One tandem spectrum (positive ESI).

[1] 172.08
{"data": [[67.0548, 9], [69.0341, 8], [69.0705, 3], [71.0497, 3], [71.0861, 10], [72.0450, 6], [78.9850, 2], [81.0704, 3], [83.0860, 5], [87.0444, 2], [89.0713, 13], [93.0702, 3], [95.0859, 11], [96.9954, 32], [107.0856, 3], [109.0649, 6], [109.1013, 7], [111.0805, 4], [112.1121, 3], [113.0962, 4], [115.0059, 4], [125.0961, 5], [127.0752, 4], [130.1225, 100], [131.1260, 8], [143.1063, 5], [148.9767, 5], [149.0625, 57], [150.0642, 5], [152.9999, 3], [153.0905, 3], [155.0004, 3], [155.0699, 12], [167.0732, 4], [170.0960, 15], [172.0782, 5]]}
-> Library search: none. Formula: undetermined. Small ions: 109.1013 C8H13+, 109.0649 C7H9O+, 95.0859 C7H11+, 83.0860 C6H11+, 72.0450 C3H6NO+, 71.0861 C5H11+, 69.0341 C4H5O+, 67.0548 C5H7+. RT = 10.9 min

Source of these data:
Organism: Nostoc punctiforme
MS platform: Q Exactive
Preparation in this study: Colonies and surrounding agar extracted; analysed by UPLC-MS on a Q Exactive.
Run details: strain: ATCC 29133 (PCC 73102); medium: BG110 agar (no nitrogen); genotype: wild type; extract: colony and surrounding agar
Title: Nostoc punctiforme ATCC 29133
